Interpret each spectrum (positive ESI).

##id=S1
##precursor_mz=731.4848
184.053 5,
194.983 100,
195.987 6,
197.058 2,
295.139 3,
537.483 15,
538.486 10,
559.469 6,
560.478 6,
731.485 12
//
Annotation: Ion formula probably C37H73NaO10P+. tR 410 s.
Peak assignments: 537.483: C32H66NaO4+ | 559.469: C34H64NaO4+ | 731.485: C37H73NaO10P+ (precursor)

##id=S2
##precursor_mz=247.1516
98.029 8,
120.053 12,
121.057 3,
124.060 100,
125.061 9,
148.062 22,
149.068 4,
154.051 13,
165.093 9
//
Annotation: Not annotated. tR 385 s.

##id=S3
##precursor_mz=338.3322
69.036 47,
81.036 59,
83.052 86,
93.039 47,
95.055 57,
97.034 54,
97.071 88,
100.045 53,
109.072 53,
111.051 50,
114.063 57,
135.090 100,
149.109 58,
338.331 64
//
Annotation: No annotation. tR 406 s.

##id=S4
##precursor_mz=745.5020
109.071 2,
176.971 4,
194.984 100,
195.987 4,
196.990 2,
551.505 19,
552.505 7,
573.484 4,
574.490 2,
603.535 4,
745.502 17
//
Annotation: Ion formula probably C38H75NaO10P+. tR 396 s.
Peak assignments: 551.505: C35H67O4+ | 573.484: C35H66NaO4+ | 745.502: C38H75NaO10P+ (precursor)

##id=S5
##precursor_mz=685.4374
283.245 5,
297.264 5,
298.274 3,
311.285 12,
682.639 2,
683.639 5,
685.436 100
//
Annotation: Ion formula probably C37H67O7P2+. This scan alone may not settle the call. tR 429 s.

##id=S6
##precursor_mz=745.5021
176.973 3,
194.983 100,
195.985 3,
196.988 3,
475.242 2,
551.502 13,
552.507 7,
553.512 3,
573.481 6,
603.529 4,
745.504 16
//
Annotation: Ion formula probably C38H75NaO10P+. This ion alone may not settle the call. tR 392 s.

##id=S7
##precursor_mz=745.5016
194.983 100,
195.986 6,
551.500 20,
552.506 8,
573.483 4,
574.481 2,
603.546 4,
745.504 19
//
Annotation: Ion formula probably C38H75NaO10P+. This ion alone may not settle the call. tR 393 s.

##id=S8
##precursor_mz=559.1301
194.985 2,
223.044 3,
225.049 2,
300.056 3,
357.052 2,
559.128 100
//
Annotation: Ion formula probably C26H25ClN6NaO3S+. This scan alone may not settle the call. tR 374 s.
Candidates for C26H25ClN6O3S [M+Na]+, with the chance of each: N#CCCN(C1CCCC1)S(=O)(=O)c1ccc(Nc2ncc3c(n2)-c2ccc(Cl)cc2NC(=O)C3)cc1 0.08 | [C-]#[N+]CCN(C1CCCC1)S(=O)(=O)c1ccc(Nc2ncc3c(n2)-c2ccc(Cl)cc2NC(=O)C3)cc1 0.03 | not listed 0.89

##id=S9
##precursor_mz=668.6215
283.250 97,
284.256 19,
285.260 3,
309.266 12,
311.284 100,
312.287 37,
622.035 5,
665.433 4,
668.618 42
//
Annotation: Ion formula probably C41H82NO5+. This scan alone may not settle the call. tR 400 s.

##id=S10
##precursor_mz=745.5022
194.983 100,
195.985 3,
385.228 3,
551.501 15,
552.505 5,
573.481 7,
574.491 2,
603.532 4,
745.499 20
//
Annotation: Ion formula probably C38H75NaO10P+. This ion alone may not settle the call. tR 387 s.

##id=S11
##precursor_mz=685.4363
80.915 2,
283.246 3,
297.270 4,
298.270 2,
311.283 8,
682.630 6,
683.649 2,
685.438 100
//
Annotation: Ion formula probably C37H67O7P2+. This scan alone may not settle the call. tR 431 s.

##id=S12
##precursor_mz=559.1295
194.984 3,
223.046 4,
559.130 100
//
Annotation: Ion formula probably C26H25ClN6NaO3S+. This scan alone may not settle the call. tR 370 s.
Candidates for C26H25ClN6O3S [M+Na]+, with the chance of each: N#CCCN(C1CCCC1)S(=O)(=O)c1ccc(Nc2ncc3c(n2)-c2ccc(Cl)cc2NC(=O)C3)cc1 0.08 | [C-]#[N+]CCN(C1CCCC1)S(=O)(=O)c1ccc(Nc2ncc3c(n2)-c2ccc(Cl)cc2NC(=O)C3)cc1 0.03 | not listed 0.89

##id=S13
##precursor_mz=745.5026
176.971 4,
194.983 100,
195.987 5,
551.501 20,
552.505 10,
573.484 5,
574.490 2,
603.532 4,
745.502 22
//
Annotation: Ion formula probably C40H74O10P+. tR 398 s.

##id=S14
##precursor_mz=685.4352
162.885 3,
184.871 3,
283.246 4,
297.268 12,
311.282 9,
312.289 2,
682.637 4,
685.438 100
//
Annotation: Ion formula probably C37H67O7P2+. This scan alone may not settle the call. tR 428 s.

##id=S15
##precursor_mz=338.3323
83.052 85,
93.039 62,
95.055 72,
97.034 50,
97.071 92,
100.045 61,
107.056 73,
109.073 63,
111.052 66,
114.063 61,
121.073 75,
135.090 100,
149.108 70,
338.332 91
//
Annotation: Unassigned. tR 411 s.

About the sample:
Source: Staphylococcus sp.
Mass spectrometer: impact HD
Study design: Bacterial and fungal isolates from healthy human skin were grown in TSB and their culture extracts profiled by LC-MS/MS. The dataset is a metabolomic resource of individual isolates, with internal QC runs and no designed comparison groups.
Extract: SPE HLB, 100% MeOH elution
Setting: human skin isolate
Medium: TSB
Material: culture extract of skin isolate
Data set: Human Skin Microbiome Isolates
Tags: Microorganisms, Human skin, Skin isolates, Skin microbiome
